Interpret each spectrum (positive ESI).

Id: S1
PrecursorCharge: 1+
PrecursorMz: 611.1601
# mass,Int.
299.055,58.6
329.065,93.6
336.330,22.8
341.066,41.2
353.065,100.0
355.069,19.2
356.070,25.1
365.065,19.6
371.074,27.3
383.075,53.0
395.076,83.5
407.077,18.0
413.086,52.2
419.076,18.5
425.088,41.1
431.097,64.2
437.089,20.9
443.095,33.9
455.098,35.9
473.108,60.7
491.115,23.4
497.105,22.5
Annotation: Mass differences fit C6H12O6 to 431.097. The ion is C27H31O16+. This scan alone may not settle the call. RT = 118 s

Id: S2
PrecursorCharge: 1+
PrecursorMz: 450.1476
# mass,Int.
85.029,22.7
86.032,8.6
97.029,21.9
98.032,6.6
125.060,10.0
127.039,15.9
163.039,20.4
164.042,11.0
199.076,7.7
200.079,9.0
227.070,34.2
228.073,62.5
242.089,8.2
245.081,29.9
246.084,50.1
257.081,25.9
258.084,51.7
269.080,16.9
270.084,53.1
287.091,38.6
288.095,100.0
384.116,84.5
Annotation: Mass differences fit C6H10O5 to 288.095, C6H12O6 to 270.084. Low-mass fragments fit 127.039 C6H7O3+, 125.060 C7H9O2+, 97.029 C5H5O2+, 85.029 C4H5O2+. No confident formula. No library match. RT = 217 s

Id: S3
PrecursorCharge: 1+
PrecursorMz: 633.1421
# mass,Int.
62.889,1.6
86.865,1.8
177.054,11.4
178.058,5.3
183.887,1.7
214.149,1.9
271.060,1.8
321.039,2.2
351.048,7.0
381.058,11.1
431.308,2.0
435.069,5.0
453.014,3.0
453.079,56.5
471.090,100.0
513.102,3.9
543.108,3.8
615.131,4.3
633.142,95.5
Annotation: Mass differences fit C6H10O5 to 471.090, C6H12O6 to 453.079. Fragment formulas: 471.090 C21H20NaO11+, 453.079 C21H18NaO10+, 435.069 C21H16NaO9+, 381.058 C18H14NaO8+, 351.048 C17H12NaO7+, 177.054 C10H9O3+. [M+Na]+ of C27H30O16; a weak lead is Lutonarin, O=c1cc(-c2ccc(O)c(O)c2)oc2cc(OC3OC(CO)C(O)C(O)C3O)c(C3OC(CO)C(O)C(O)C3O)c(O)c12 or something close to it. Class: Flavonoids. RT = 226 s.
Chance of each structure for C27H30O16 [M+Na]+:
- 20% Lutonarin, O=c1cc(-c2ccc(O)c(O)c2)oc2cc(OC3OC(CO)C(O)C(O)C3O)c(C3OC(CO)C(O)C(O)C3O)c(O)c12
- 6% Meloside L, O=c1cc(-c2ccc(O)c(O)c2)oc2cc(O)c(C3OC(CO)C(O)C(O)C3OC3OC(CO)C(O)C(O)C3O)c(O)c12
- 4% 2''-O-Galactopyranosylorientin, O=c1cc(-c2ccc(O)c(O)c2)oc2c(C3OC(CO)C(O)C(O)C3OC3OC(CO)C(O)C(O)C3O)c(O)cc(O)c12
- 70% other

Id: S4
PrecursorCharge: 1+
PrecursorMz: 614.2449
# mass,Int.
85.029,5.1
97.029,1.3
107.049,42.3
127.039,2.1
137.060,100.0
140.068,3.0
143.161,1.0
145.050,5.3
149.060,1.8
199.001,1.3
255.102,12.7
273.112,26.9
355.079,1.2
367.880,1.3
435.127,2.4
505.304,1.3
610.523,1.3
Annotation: Ion C28H40NO14+, likely [M+NH4]+ of C28H36O14; structure open. RT = 231 s

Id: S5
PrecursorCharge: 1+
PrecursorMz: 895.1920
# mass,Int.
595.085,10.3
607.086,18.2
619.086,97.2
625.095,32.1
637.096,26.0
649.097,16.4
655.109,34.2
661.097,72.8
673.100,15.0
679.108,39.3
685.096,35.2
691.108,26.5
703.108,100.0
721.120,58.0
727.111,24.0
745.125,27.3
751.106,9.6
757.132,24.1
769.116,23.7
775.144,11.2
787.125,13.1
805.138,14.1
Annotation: Peaks explained: 805.138 C42H29O17+, 745.125 C33H29O20+, 727.111 C33H27O19+, 655.109 C34H23O14+, 637.096 C34H21O13+, 607.086 C33H19O12+. Ion C42H39O22+, likely [M+H]+ of C42H38O22; structure open. RT = 239 s

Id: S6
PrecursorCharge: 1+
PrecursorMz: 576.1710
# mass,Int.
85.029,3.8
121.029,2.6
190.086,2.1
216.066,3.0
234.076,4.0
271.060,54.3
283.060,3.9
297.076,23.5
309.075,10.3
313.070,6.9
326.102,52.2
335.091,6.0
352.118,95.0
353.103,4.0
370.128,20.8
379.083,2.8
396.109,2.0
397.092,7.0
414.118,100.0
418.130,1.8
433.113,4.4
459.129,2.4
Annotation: Mass differences fit C6H10O5 to 414.118. Fragments: 414.118 C21H20NO8+, 352.118 C20H18NO5+, 271.060 C15H11O5+. Ion C27H30NO13+, likely [M+H]+ of C27H29NO13; structure open. RT = 253 s

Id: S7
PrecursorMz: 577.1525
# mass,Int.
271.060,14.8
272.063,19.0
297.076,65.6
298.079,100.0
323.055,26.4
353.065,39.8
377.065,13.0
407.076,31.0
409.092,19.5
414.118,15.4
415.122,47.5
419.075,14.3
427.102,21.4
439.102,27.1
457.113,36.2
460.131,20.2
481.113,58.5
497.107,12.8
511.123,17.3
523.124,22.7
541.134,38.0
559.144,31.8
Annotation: Mass differences fit H2O to 559.144, 2 H2O to 541.134. Ion formula probably C27H29O14+. This scan alone may not settle the call. RT = 254 s

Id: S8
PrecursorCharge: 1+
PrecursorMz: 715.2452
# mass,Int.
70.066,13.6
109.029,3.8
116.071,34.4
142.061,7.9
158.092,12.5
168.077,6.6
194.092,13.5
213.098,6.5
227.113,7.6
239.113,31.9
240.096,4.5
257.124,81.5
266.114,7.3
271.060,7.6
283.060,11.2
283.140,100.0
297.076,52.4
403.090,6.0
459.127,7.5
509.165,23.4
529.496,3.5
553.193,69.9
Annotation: Mass differences fit C6H10O5 to 553.193. Low-mass fragments fit 168.077 C7H10N3O2+, 158.092 C6H12N3O2+, 116.071 C5H10NO2+, 70.066 C4H8N+. No confident formula. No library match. RT = 255 s

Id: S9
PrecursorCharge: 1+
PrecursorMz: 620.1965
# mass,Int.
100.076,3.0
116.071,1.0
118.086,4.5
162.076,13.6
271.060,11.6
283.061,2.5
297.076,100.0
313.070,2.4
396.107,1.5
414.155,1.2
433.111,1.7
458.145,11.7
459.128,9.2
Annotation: Mass differences fit C6H10O5 to 458.145. Peaks explained: 297.076 C17H13O5+, 162.076 C6H12NO4+. Ion C29H34NO14+, likely [M+H]+ of C29H33NO14; structure open. RT = 257 s

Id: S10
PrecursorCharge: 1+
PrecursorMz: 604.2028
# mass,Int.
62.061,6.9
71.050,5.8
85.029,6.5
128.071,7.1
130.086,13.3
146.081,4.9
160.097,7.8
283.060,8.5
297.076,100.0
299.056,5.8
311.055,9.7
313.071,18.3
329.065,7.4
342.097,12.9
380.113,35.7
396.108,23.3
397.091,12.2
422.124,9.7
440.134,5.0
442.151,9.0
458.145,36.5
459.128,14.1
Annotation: Mass differences fit C6H10O4 to 458.145. Low-mass fragments fit 130.086 C6H12NO2+, 85.029 C4H5O2+, 71.050 C4H7O+, 62.061 C2H8NO+. Ranked ion formulas (unconfirmed): C29H34NO13+ 0.75. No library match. RT = 260 s

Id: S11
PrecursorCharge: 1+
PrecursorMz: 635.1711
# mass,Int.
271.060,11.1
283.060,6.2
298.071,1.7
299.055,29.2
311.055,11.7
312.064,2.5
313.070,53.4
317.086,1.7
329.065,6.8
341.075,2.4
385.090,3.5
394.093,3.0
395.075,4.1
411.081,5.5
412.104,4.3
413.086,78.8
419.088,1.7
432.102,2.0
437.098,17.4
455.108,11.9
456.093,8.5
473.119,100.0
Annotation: Mass differences fit C6H10O5 to 473.119, C6H12O6 to 455.108. Ranked ion formulas (unconfirmed): C28H31N2O15+ 0.37. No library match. RT = 265 s

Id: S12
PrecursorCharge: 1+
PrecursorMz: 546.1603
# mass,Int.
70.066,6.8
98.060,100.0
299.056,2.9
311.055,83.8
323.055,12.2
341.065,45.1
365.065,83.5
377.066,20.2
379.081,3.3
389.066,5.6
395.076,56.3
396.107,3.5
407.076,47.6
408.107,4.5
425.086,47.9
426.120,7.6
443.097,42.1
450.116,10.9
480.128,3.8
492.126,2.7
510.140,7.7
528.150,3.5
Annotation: Ion formula probably C26H28NO12+. RT = 266 s

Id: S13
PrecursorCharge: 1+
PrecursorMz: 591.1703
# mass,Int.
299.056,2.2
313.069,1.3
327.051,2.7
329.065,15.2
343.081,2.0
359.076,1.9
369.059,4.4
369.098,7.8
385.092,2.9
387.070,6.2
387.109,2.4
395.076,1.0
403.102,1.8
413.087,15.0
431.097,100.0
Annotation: Main product ions: 431.097 C21H19O10+, 329.065 C17H13O7+. Ion formula probably C28H31O14+. RT = 266 s

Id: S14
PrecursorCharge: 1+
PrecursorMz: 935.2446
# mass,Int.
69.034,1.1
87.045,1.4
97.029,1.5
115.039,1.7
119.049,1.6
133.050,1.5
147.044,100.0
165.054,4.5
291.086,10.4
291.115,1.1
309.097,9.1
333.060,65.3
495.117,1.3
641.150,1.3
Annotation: Peaks explained: 333.060 C16H13O8+, 309.097 C15H17O7+, 291.086 C15H15O6+, 147.044 C9H7O2+. [M+H]+ of C42H46O24; a weak lead is COc1c(O)cc2oc(-c3ccc(O)c(O)c3)c(OC3OC(COC4OC(CO)C(O)C(O)C4OC(=O)C=Cc4ccc(O)cc4)C(O)C(O)C3OC3OCC(O)(CO)C3O)c(=O)c2c1O or something close to it. RT = 267 s.
Chance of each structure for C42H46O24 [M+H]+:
- 12% COc1c(O)cc2oc(-c3ccc(O)c(O)c3)c(OC3OC(COC4OC(CO)C(O)C(O)C4OC(=O)C=Cc4ccc(O)cc4)C(O)C(O)C3OC3OCC(O)(CO)C3O)c(=O)c2c1O
- 88% other

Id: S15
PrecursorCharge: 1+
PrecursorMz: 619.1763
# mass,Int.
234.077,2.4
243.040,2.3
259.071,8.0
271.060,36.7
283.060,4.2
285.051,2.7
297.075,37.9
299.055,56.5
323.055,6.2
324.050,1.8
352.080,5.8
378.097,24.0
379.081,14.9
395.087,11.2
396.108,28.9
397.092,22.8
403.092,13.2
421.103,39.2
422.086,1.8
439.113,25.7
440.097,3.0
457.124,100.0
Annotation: Mass differences fit C6H10O5 to 457.124, C6H12O6 to 439.113. Ranked ion formulas (unconfirmed): C20H37N4O14P2+ 0.14; C28H31N2O14+ 0.12. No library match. RT = 270 s

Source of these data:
Sample origin: Ctenodon viscidulus
Acquired on: Orbitrap Fusion
Run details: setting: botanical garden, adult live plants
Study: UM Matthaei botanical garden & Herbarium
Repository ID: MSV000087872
